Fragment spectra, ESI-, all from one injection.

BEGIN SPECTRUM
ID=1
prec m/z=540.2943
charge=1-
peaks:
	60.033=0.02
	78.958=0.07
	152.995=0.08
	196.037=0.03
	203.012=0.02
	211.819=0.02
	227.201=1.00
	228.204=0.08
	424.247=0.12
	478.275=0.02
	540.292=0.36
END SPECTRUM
Likely formula C24H48NO10P ([M-H]-, ion C24H47NO10P-). Likely class: Glycerophospholipids. tR 8.2 min. CE 40.
Fragment ions: 78.958 O3P-; 152.995 C3H6O5P-; 227.201 C14H27O2-; 424.247 C19H39NO7P-; 540.292 precursor

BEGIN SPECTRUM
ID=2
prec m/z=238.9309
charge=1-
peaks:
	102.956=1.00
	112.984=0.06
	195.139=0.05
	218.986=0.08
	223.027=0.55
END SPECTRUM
Reads as salt cluster ion (C3H3O6ClNa3-). tR 8.2 min. CE 40.

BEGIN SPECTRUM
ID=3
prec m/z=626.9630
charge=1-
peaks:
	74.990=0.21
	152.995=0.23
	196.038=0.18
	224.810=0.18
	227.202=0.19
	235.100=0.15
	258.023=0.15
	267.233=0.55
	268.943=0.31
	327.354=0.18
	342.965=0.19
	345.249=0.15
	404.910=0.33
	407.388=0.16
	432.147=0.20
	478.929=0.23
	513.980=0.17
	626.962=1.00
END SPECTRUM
Likely inorganic or metal-containing ion. A better scan would help confirm this. tR 8.2 min. CE 40.

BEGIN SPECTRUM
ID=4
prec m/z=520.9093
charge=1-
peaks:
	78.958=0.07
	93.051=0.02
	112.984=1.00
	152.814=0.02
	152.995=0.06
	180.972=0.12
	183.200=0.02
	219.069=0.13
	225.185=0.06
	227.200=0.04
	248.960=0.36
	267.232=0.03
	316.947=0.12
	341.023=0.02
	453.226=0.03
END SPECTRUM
Likely inorganic or metal-containing ion. tR 8.2 min. CE 40.

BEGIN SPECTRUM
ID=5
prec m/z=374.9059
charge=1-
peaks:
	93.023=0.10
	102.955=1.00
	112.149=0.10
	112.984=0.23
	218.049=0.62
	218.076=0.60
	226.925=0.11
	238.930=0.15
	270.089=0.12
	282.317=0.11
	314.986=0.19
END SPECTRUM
Reads as salt cluster ion (C5H5O10ClNa5-). A better scan would help confirm this. tR 8.2 min. CE 40.

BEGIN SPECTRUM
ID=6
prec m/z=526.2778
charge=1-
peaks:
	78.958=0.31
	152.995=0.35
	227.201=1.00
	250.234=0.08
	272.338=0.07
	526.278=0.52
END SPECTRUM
Ion formula probably C23H45NO10P-. tR 8.2 min. CE 40.
Fragment ions: 78.958 O3P-; 152.995 C3H6O5P-; 227.201 C14H27O2-; 526.278 precursor

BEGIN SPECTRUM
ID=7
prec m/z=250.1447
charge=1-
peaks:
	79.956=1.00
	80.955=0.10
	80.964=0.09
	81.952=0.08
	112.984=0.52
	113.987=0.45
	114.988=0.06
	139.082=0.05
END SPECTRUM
Likely inorganic or metal-containing ion. The spectrum may be mixed. tR 8.2 min. CE 40.

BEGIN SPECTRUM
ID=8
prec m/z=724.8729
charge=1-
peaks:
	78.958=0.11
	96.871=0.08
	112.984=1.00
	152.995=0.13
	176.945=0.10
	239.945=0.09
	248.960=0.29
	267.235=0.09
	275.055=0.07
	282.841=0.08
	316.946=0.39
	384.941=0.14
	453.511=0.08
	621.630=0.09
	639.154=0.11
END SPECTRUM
Reads as salt cluster ion (C11H7O18F6Na8-). tR 8.2 min. CE 40.

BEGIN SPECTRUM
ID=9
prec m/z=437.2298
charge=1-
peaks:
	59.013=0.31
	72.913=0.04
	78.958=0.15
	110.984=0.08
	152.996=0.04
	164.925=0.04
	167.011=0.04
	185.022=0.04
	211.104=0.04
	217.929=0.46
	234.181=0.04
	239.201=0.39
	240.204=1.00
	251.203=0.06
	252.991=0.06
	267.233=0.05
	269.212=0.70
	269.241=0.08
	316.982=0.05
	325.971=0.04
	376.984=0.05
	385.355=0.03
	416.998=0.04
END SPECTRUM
Likely formula C20H39O8P ([M-H]-, ion C20H38O8P-). Likely class: Glycerophospholipids. The spectrum may be mixed. tR 8.2 min. CE 40.
Fragment ions: 59.013 C2H3O2-; 78.958 O3P-; 110.984 CH4O4P-; 152.996 C3H6O5P-; 185.022 C4H10O6P-; 239.201 C15H27O2-; 267.233 C17H31O2-; 269.212 C16H29O3-

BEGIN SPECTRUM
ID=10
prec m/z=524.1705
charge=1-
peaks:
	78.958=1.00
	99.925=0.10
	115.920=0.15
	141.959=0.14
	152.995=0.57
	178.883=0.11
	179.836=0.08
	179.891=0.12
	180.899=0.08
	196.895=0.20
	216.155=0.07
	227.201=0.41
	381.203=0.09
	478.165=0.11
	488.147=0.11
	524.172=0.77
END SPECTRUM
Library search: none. No formula scored well. Losses from the precursor: 2 H2O to 488.147, CH2O2 to 478.165. tR 8.2 min. CE 40.

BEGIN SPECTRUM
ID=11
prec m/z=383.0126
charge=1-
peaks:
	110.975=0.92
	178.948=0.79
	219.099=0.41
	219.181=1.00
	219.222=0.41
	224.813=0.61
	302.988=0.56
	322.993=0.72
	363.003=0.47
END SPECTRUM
Likely inorganic or metal-containing ion. A better scan would help confirm this. The spectrum may be mixed. tR 8.2 min. CE 40.

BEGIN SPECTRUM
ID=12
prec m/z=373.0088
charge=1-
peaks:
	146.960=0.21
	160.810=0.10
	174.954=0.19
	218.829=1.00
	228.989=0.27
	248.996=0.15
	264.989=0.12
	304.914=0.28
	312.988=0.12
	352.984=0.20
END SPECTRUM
Likely inorganic or metal-containing ion. tR 8.2 min. CE 40.

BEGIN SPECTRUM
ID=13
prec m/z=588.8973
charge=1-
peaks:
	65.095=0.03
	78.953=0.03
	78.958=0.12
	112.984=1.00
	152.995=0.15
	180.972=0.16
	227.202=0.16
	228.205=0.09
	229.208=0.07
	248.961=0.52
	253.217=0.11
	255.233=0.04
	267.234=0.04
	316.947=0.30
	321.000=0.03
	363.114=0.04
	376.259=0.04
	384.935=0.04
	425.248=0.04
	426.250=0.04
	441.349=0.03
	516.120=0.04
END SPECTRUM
Likely inorganic or metal-containing ion. tR 8.2 min. CE 40.

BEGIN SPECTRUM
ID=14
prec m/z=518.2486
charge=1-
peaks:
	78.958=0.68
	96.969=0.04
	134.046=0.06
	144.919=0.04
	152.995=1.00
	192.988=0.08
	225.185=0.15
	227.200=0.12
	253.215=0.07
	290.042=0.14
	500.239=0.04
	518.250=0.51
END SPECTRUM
Tentatively the lipid LPS 16:0 (C22H44NO9P, [M+Na-2H]-). This ion alone may not settle the call. tR 8.2 min. CE 40.
Fragment ions: 78.958 O3P-; 96.969 H2O4P-; 134.046 C4H8NO4-; 192.988 C3H7NaO6P-; 225.185 C14H25O2-; 227.200 C14H27O2-; 500.239 C22H40NNaO8P-; 518.250 precursor

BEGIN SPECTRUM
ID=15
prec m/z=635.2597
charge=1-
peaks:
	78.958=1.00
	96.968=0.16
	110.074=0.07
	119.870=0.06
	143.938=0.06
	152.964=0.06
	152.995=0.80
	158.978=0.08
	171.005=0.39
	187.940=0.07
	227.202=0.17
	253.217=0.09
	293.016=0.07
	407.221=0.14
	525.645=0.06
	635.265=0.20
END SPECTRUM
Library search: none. Ranked ion formulas (unconfirmed): C26H45N4O10P2- (score 0.48, explains 81%). tR 8.2 min. CE 40.

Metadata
Species: Edwardsiella tarda
Instrument: Agilent 6470A
Strain: ATCC 15947
Time: 5 h
Treatment: control (no arginine)
Medium: M9 minimal medium
Material: Bacterial cells
Sample metadata: chromatography: Normal phase; Agilent ZORBAX Eclipse Plus C18 (100 x 2.1 mm, 3.5 µm)
Data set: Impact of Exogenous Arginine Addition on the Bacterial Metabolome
